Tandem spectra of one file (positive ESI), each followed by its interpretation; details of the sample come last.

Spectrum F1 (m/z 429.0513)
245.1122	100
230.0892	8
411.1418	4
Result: Tentative formulas, best first: C17H18ClN2O7S+ (64% of fragment height). Observed at 2.4 min.

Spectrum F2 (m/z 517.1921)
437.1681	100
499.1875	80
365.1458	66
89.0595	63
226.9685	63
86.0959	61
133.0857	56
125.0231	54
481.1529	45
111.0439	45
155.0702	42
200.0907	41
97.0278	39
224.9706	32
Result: Small ions: 133.0857 C6H13O3+, 125.0231 C6H5O3+, 111.0439 C6H7O2+, 97.0278 C5H5O2+, 89.0595 C4H9O2+, 86.0959 C5H12N+. Observed at 3.2 min.

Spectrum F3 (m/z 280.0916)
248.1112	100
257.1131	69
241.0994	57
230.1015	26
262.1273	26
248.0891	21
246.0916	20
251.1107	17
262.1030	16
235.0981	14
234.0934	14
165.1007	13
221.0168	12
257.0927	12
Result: Best ion formula, uncertain: C8H20NNaO6P+. Observed at 0.6 min.

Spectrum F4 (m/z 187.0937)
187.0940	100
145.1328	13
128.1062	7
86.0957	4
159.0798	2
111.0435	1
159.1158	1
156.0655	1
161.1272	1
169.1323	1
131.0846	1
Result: Small ions: 111.0435 C6H7O2+. Observed at 2.0 min.

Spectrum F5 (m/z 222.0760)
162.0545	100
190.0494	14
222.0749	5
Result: C11H12NO4+; most likely C11H11NO4 as [M+H]+. No structure assigned. Estimated probability 0.78. Observed at 3.9 min.
Peak formulas, by exact mass: 162.0545 C9H8NO2+ | 190.0494 C10H8NO3+ | 222.0749 precursor

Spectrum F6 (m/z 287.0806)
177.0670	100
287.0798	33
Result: [M+H]+ of C9H20O6P2, probably CCC1(COP(C)(=O)OC)COP(C)(=O)OC1. Class: Organooxygen compounds. Estimated probability 0.77. Observed at 3.2 min.
Peak formulas, by exact mass: 177.0670 C7H14O3P+ | 287.0798 precursor
Chance of each structure for C9H20O6P2 [M+H]+: CCC1(COP(C)(=O)OC)COP(C)(=O)OC1: 0.77 | not listed: 0.23

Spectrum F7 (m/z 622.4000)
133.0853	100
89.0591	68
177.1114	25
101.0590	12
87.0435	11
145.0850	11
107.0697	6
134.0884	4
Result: C27H60NO14+; most likely C27H56O14 as [M+NH4]+. No structure assigned. Class: Organooxygen compounds. Estimated probability 0.86. Observed at 3.8 min.
Peak formulas, by exact mass: 87.0435 C4H7O2+ | 89.0591 C4H9O2+ | 101.0590 C5H9O2+ | 107.0697 C4H11O3+ | 133.0853 C6H13O3+ | 145.0850 C7H13O3+ | 177.1114 C8H17O4+
Chance of each structure for C27H56O14 [M+NH4]+: COCCOCCOCCOCCOCCOCCOCCOCCOCCOCCOCCOCCOCCO: 0.24 | OCCOCCOCCOCCOCCOCCOCCCOCCOCCOCCOCCOCCOCCO (in silico): 0.04 | CC(COCCOCCOCCOCCOCCOCCO)OCCOCCOCCOCCOCCOCCO (in silico): 0.03 | CC(O)COCCOCCOCCOCCOCCOCCOCCOCCOCCOCCOCCOCCO (in silico): 0.03 | not listed: 0.66

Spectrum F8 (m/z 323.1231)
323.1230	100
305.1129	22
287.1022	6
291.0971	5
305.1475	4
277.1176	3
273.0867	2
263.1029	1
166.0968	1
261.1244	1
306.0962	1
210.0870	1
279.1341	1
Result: Ion formula C15H19N2O6+; adduct and structure open. Observed at 2.3 min.

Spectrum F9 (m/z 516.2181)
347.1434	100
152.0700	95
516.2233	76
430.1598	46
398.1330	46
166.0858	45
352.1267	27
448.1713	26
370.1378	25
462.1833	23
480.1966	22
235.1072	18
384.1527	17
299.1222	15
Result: Losses from the precursor: 2 H2O to 480.1966. Small ions: 166.0858 C9H12NO2+, 152.0700 C8H10NO2+. Observed at 0.9 min.

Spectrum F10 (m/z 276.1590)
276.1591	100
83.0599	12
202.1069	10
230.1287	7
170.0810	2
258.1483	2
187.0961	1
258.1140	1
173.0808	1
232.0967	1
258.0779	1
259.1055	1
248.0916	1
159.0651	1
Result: Best ion formula, uncertain: C16H22NO3+. A better scan would help confirm this. Observed at 2.1 min.

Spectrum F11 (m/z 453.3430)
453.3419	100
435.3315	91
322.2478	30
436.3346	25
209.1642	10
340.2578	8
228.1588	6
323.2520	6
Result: Tentatively O=C1CCCCCNC(=O)CCCCCNC(=O)CCCCCNC(=O)CCCCCN1 (C24H44N4O4, [M+H]+). Class: Lactams. Estimated probability 0.65. Observed at 3.9 min.
Peak formulas, by exact mass: 209.1642 C12H21N2O+ | 228.1588 C12H22NO3+ | 322.2478 C18H32N3O2+ | 340.2578 C18H34N3O3+ | 435.3315 C24H43N4O3+ | 453.3419 precursor
Chance of each structure for C24H44N4O4 [M+H]+: O=C1CCCCCNC(=O)CCCCCNC(=O)CCCCCNC(=O)CCCCCN1: 0.65 | not listed: 0.35

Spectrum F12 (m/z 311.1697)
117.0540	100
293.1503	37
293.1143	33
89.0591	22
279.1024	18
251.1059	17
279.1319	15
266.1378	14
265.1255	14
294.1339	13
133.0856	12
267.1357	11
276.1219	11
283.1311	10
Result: Ion formula C13H27O8+; adduct and structure open. A better scan would help confirm this. Observed at 3.4 min.

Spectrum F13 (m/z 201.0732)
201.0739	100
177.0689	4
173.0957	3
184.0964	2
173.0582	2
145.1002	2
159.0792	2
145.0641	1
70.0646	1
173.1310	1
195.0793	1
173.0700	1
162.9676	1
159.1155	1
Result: Small ions: 70.0646 C4H8N+. Observed at 0.9 min.

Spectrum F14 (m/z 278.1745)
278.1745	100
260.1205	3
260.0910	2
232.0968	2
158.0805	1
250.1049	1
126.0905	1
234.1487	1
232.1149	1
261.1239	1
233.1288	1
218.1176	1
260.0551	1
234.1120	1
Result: Best ion formula, uncertain: C16H24NO3+. The call may need more than this one scan. Observed at 2.0 min.

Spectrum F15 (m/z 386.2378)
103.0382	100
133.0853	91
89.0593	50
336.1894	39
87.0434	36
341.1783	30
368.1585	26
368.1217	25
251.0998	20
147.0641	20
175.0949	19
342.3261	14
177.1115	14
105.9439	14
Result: Best ion formula, uncertain: C16H36NO9+. Estimated probability 0.61. Observed at 3.0 min.
Peak formulas, by exact mass: 87.0434 C4H7O2+ | 89.0593 C4H9O2+ | 103.0382 C4H7O3+ | 133.0853 C6H13O3+ | 147.0641 C6H11O4+ | 175.0949 C8H15O4+ | 177.1115 C8H17O4+ | 341.1783 C14H29O9+

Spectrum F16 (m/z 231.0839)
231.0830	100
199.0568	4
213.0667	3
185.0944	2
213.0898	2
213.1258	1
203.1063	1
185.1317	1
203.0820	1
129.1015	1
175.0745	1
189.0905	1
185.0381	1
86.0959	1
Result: Losses from the precursor: CH4O to 199.0568. Observed at 0.9 min.

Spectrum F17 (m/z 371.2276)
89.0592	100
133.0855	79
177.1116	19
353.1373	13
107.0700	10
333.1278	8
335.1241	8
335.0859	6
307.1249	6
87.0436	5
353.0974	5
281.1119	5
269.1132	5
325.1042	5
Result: Tentative formulas, best first: C16H35O9+ (45% of fragment height). If right, neutral C16H34O9, [M+H]+. Assuming C16H35O9+: fragments: 177.1116 C8H17O4+, 133.0855 C6H13O3+, 107.0700 C4H11O3+, 89.0592 C4H9O2+, 87.0436 C4H7O2+. Observed at 1.6 min.

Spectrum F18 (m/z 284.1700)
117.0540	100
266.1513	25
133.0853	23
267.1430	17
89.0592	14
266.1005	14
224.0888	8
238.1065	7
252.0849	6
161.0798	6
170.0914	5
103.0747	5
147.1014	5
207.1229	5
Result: Tentative formulas, best first: C11H26NO7+ (47% of fragment height). If right, neutral C11H22O7, [M+NH4]+. Assuming C11H26NO7+: main product ions: 267.1430 C11H23O7+, 147.1014 C7H15O3+, 133.0853 C6H13O3+, 117.0540 C5H9O3+, 103.0747 C5H11O2+, 89.0592 C4H9O2+. Losses from the precursor: NH3 to 267.1430. Observed at 3.0 min.

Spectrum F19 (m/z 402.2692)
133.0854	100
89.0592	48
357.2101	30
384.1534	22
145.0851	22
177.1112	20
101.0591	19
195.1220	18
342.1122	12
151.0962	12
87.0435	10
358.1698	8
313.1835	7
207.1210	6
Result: C17H40NO9+; most likely C17H36O9 as [M+NH4]+. No structure assigned. Estimated probability 0.88. Observed at 2.7 min.
Peak formulas, by exact mass: 87.0435 C4H7O2+ | 89.0592 C4H9O2+ | 101.0591 C5H9O2+ | 133.0854 C6H13O3+ | 145.0851 C7H13O3+ | 151.0962 C6H15O4+ | 177.1112 C8H17O4+ | 195.1220 C8H19O5+ | 207.1210 C9H19O5+ | 313.1835 C13H29O8+ | 357.2101 C15H33O9+

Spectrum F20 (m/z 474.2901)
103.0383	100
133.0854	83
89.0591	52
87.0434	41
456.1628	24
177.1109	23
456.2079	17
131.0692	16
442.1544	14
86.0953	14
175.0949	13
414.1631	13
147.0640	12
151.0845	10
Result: Best ion formula, uncertain: C20H44NO11+. Estimated probability 0.57. Observed at 3.5 min.
Peak formulas, by exact mass: 86.0953 C5H12N+ | 87.0434 C4H7O2+ | 89.0591 C4H9O2+ | 103.0383 C4H7O3+ | 131.0692 C6H11O3+ | 133.0854 C6H13O3+ | 147.0640 C6H11O4+ | 175.0949 C8H15O4+ | 177.1109 C8H17O4+
Chance of each structure: NOCCOCCOCCOCCOCCOCCOCCOCCOCCOCCO as [M+H]+: 0.08 | COC(=O)CCOCCOCCOCCOCCOCCOCCOCCOCCO as [M+NH4]+: 0.05 | NC(O)COCCOCCOCCOCCOCCOCCOCCOCCOCCO as [M+H]+: 0.03 | not listed: 0.84

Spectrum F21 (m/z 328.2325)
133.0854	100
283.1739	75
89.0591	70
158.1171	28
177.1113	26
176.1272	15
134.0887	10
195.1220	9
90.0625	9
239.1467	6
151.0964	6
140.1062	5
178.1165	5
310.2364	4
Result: Best ion formula, uncertain: C14H34NO7+. Class: Organooxygen compounds. Estimated probability 0.90. Observed at 0.7 min.
Peak formulas, by exact mass: 89.0591 C4H9O2+ | 133.0854 C6H13O3+ | 151.0964 C6H15O4+ | 158.1171 C8H16NO2+ | 176.1272 C8H18NO3+ | 177.1113 C8H17O4+ | 195.1220 C8H19O5+ | 283.1739 C12H27O7+

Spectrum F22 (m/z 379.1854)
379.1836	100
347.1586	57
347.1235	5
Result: Tentative formulas, best first: C19H27N2O6+ (65% of fragment height). If right, neutral C19H26N2O6, [M+H]+. Losses from the precursor: CH4O to 347.1586. Observed at 3.8 min.

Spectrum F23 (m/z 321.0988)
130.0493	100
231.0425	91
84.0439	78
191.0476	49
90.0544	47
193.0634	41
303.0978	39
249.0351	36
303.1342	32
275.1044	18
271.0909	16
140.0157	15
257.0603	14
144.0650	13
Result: Small ions: 130.0493 C5H8NO3+, 90.0544 C3H8NO2+, 84.0439 C4H6NO+. Observed at 1.7 min.

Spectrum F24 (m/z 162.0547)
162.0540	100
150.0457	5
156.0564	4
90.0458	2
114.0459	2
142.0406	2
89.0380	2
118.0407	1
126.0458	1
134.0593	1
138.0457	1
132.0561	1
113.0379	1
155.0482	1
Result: Ion formula C9H8NO2+; adduct and structure open. Observed at 3.3 min.

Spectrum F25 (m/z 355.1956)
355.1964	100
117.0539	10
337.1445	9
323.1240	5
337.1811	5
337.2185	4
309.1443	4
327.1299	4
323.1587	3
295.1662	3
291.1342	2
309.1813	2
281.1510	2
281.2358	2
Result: Ion formula C15H31O9+; adduct and structure open. A better scan would help confirm this. Observed at 3.7 min.

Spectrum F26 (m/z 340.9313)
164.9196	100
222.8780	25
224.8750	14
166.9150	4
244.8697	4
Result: Reads as inorganic or metal-containing ion. Estimated probability 0.80. Observed at 0.6 min.

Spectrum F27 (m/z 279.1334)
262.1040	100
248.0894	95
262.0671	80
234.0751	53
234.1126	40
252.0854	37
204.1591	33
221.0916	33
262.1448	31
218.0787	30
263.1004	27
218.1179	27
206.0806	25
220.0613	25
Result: Losses from the precursor: CH5N to 248.0894, C2H7N to 234.0751. Observed at 1.3 min.

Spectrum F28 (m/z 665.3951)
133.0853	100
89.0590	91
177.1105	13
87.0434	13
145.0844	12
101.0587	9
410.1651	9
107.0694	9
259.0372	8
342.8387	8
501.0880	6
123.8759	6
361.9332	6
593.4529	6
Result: Best ion formula, uncertain: C29H61O16+. Estimated probability 0.56. Observed at 4.1 min.
Peak formulas, by exact mass: 87.0434 C4H7O2+ | 89.0590 C4H9O2+ | 101.0587 C5H9O2+ | 107.0694 C4H11O3+ | 133.0853 C6H13O3+ | 145.0844 C7H13O3+ | 177.1105 C8H17O4+
Chance of each structure for C29H60O16 [M+H]+: OCCOCCOCCOCCOCCOCCOCCOCC(O)COCCOCCOCCOCCOCCOCCO (in silico): 0.05 | OCCOCCOCCOCCOCCOCCOCCOCCOCCOCCOCCOCCOCCOCC(O)CO (in silico): 0.03 | OCCOCCOCCOCCOCCOCCOCCOCOCCOCCOCCOCCOCCOCCOCCO (in silico): 0.03 | not listed: 0.89

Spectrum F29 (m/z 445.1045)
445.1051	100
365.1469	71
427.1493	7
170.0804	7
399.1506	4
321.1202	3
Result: Losses from the precursor: SO3 to 365.1469. Small ions: 170.0804 C8H12NO3+. Observed at 2.6 min.

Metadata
Source given for the study: environmental samples
MS platform: LTQ Orbitrap Elite
Preparation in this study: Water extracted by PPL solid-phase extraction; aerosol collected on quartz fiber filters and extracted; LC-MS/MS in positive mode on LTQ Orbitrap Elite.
Sample: setting: surf zone; extract: PPL solid-phase extraction; latitude and longitude as deposited: 32.54 N, 117.13 W; material: seawater or river water; method: LC-MS/MS positive mode, LTQ Orbitrap Elite; site: Border Field
Dataset: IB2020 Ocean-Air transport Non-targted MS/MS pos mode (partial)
